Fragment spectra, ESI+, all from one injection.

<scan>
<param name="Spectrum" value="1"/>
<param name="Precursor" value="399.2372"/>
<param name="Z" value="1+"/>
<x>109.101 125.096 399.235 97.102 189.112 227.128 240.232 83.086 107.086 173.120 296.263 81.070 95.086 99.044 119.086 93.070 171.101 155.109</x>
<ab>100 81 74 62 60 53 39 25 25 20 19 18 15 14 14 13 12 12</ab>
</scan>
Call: Formula candidates: C21H35O7+ (score 0.68, explains 79%). Assuming C21H35O7+: assigned ions: 227.128 C12H19O4+, 189.112 C9H17O4+, 171.101 C9H15O3+, 125.096 C8H13O+, 119.086 C9H11+, 109.101 C8H13+, 107.086 C8H11+, 99.044 C5H7O2+, 97.102 C7H13+, 95.086 C7H11+, 93.070 C7H9+, 83.086 C6H11+, 81.070 C6H9+. Retention 4.3 min.

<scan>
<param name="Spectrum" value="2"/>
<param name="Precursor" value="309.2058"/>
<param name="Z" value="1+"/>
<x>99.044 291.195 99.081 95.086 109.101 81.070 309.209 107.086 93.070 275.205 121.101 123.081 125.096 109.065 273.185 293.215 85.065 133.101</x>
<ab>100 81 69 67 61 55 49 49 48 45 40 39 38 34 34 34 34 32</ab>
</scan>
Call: C18H29O4+; most likely C18H28O4 as [M+H]+. No structure assigned. Confidence 0.80. Retention 4.4 min.
Fragment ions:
  m/z 309.209 C18H29O4+ (precursor)
  m/z 273.185 C18H25O2+ loss of 2 H2O
  m/z 133.101 C10H13+ loss of C8H16O4
  m/z 125.096 C8H13O+ loss of C10H16O3
  m/z 123.081 C8H11O+ loss of C10H18O3
  m/z 121.101 C9H13+ loss of C9H16O4
  m/z 109.101 C8H13+
  m/z 109.065 C7H9O+
  m/z 107.086 C8H11+
  m/z 99.081 C6H11O+
  m/z 99.044 C5H7O2+
  m/z 95.086 C7H11+
  m/z 93.070 C7H9+
  m/z 85.065 C5H9O+
  m/z 81.070 C6H9+

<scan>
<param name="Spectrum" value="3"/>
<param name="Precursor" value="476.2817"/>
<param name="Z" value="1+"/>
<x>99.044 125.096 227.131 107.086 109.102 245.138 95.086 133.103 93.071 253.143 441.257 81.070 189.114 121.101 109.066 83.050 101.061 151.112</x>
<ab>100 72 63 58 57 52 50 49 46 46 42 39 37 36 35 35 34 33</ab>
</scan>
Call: Fragments with one fitting formula: 151.112 C10H15O+, 125.096 C8H13O+, 121.101 C9H13+, 109.102 C8H13+, 107.086 C8H11+, 99.044 C5H7O2+, 95.086 C7H11+, 83.050 C5H7O+, 81.070 C6H9+. Retention 4.4 min.

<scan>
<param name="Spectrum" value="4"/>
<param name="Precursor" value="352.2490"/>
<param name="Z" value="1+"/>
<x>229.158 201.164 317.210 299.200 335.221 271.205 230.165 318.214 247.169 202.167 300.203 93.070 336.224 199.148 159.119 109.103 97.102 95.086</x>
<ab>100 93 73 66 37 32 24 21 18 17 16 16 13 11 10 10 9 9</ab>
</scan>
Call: C20H34NO4+; most likely C20H30O4 as [M+NH4]+. No structure assigned. Confidence 0.95. Retention 4.4 min.
Fragment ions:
  m/z 335.221 C20H31O4+ loss of NH3
  m/z 317.210 C20H29O3+ loss of H2O + NH3
  m/z 299.200 C20H27O2+ loss of 2 H2O + NH3
  m/z 271.205 C19H27O+ loss of CH7NO3
  m/z 247.169 C16H23O2+ loss of C4H11NO2
  m/z 201.164 C15H21+ loss of C5H13NO4
  m/z 97.102 C7H13+
  m/z 95.086 C7H11+
  m/z 93.070 C7H9+

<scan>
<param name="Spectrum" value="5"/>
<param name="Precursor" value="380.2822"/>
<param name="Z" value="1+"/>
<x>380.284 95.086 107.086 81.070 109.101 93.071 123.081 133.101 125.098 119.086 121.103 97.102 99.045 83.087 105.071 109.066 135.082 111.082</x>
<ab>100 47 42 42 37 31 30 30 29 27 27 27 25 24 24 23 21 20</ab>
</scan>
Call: Formula candidates: C19H42NO4S+ (score 0.10, explains 45%). Fragments with one fitting formula: 133.101 C10H13+, 123.081 C8H11O+, 119.086 C9H11+, 109.101 C8H13+, 107.086 C8H11+, 97.102 C7H13+, 95.086 C7H11+, 81.070 C6H9+. Retention 4.4 min.

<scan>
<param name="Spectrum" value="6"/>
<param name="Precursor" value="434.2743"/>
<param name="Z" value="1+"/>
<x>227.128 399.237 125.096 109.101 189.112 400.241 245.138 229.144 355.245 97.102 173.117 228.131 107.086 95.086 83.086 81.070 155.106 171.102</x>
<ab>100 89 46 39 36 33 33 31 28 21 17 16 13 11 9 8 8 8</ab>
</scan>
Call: C21H40NO8+; most likely C21H36O8 as [M+NH4]+. No structure assigned. Confidence 0.99. Retention 4.4 min.
Fragment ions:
  m/z 399.237 C21H35O7+ loss of H2O + NH3
  m/z 229.144 C12H21O4+
  m/z 227.128 C12H19O4+
  m/z 189.112 C9H17O4+
  m/z 173.117 C9H17O3+
  m/z 171.102 C9H15O3+
  m/z 155.106 C9H15O2+
  m/z 125.096 C8H13O+
  m/z 109.101 C8H13+
  m/z 107.086 C8H11+
  m/z 97.102 C7H13+
  m/z 95.086 C7H11+
  m/z 83.086 C6H11+
  m/z 81.070 C6H9+

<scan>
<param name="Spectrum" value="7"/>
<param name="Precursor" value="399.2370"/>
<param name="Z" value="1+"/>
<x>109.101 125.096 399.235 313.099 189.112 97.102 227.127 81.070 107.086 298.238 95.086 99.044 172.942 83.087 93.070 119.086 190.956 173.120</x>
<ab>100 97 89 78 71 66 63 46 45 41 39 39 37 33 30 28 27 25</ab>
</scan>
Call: Fragments with one fitting formula: 125.096 C8H13O+, 119.086 C9H11+, 109.101 C8H13+, 107.086 C8H11+, 99.044 C5H7O2+, 97.102 C7H13+, 95.086 C7H11+, 93.070 C7H9+, 81.070 C6H9+. Retention 4.4 min.

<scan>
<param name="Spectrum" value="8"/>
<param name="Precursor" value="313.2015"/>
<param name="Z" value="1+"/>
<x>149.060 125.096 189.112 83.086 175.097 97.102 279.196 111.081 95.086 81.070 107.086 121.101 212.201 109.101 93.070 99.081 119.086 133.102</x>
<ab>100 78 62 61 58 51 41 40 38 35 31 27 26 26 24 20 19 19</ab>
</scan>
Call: Tentative composition C17H29O5+. A better scan would help confirm this. Confidence 0.60. Retention 4.5 min.
Fragment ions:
  m/z 189.112 C9H17O4+ loss of C8H12O
  m/z 175.097 C8H15O4+ loss of C9H14O
  m/z 149.060 C9H9O2+ loss of C8H20O3
  m/z 133.102 C10H13+ loss of C7H16O5
  m/z 125.096 C8H13O+ loss of C9H16O4
  m/z 121.101 C9H13+ loss of C8H16O5
  m/z 119.086 C9H11+ loss of C8H18O5
  m/z 111.081 C7H11O+
  m/z 109.101 C8H13+
  m/z 107.086 C8H11+
  m/z 99.081 C6H11O+
  m/z 97.102 C7H13+
  m/z 95.086 C7H11+
  m/z 93.070 C7H9+
  m/z 83.086 C6H11+
  m/z 81.070 C6H9+

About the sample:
Study organism: Bike
Mass spectrometer: Q Exactive
Study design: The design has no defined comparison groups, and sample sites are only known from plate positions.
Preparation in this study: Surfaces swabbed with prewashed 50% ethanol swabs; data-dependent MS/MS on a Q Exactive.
Material: swab of bike, helmet or lock surface
Setting: bike and helmet surfaces
Extract: 50% ethanol swab
Dataset: Wide MS Course Human Habitat Group 1
